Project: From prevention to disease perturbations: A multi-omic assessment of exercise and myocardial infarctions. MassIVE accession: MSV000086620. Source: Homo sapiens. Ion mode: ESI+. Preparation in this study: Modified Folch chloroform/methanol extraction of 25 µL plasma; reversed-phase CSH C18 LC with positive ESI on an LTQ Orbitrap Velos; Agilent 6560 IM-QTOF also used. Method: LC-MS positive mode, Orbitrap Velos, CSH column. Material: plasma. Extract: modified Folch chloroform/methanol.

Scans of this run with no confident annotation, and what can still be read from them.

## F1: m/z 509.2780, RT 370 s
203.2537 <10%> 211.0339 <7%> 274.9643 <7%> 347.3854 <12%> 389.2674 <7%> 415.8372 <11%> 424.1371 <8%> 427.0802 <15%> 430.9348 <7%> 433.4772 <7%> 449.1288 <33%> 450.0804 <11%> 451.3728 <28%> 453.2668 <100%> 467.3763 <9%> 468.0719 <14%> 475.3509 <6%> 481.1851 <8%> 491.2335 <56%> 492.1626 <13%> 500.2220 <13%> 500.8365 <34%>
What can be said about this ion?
The ion is C29H43NaO4P+. This ion alone may not settle the call.

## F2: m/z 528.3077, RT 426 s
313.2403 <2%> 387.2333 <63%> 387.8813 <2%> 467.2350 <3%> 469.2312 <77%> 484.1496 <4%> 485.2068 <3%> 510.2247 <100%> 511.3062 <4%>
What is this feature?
The ion is C27H47NO7P+. A better scan would help confirm this.

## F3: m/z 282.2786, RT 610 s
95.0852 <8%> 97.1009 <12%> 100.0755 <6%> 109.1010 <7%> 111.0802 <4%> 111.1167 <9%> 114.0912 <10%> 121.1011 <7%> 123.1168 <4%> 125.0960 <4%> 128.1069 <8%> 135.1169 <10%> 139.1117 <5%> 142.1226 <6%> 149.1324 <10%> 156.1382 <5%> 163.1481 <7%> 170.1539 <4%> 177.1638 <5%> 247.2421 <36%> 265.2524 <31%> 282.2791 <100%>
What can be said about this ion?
Tentatively the lipid FA 18:1 amide (C18H35NO, [M+H]+). Confidence 0.61.
Annotated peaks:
  m/z 282.2791 C18H36NO+ (precursor)
  m/z 265.2524 C18H33O+ (loss of NH3)
  m/z 247.2421 C18H31+ (loss of H2O + NH3)
  m/z 170.1539 C10H20NO+
  m/z 156.1382 C9H18NO+
  m/z 149.1324 C11H17+
  m/z 142.1226 C8H16NO+
  m/z 139.1117 C9H15O+
  m/z 135.1169 C10H15+
  m/z 128.1069 C7H14NO+
  m/z 125.0960 C8H13O+
  m/z 123.1168 C9H15+
  m/z 121.1011 C9H13+
  m/z 114.0912 C6H12NO+
  m/z 111.1167 C8H15+
  m/z 111.0802 C7H11O+
  m/z 109.1010 C8H13+
  m/z 100.0755 C5H10NO+
  m/z 97.1009 C7H13+
  m/z 95.0852 C7H11+

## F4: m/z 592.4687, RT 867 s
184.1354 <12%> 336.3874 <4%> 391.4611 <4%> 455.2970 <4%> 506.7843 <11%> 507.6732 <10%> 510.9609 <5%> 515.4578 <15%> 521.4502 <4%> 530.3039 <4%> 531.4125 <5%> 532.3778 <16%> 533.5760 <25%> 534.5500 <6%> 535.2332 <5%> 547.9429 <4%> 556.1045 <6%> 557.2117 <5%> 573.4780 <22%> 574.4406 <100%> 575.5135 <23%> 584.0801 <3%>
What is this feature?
The ion is C32H67NO6P+. A better scan would help confirm this.

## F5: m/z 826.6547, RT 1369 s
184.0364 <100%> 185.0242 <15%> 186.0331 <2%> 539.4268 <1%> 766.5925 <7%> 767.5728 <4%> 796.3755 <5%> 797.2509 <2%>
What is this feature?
Best ion formula, uncertain: C48H91NO7P+. The selected precursor is its M+2 isotope peak. Confidence 0.52.

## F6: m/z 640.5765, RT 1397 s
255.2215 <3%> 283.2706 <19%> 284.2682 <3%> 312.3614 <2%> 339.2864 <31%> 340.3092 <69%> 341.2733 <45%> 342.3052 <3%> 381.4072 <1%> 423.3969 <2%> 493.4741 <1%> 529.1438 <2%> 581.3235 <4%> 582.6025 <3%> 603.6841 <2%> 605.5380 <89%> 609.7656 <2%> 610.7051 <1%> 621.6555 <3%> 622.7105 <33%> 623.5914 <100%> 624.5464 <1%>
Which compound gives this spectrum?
The ion is C39H76NO5+. The selected precursor is its M+2 isotope peak.

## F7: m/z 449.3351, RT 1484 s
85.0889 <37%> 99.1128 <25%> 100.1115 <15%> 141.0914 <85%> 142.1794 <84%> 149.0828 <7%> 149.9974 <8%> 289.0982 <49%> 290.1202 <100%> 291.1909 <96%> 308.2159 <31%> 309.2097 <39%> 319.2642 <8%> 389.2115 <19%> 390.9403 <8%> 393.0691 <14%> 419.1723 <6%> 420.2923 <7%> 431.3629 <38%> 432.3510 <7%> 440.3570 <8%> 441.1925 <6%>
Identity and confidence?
Best ion formula, uncertain: C26H45N2O4+. A better scan would help confirm this. Much of the strong signal is not assigned to this ion.

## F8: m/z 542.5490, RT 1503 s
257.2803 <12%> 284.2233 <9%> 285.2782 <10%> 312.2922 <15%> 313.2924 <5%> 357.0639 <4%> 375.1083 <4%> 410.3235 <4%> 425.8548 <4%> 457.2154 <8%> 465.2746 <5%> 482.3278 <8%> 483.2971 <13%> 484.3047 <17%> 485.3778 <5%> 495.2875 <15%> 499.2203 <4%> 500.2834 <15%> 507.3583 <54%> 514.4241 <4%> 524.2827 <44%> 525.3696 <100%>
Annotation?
Best ion formula, uncertain: C34H72NO3+.
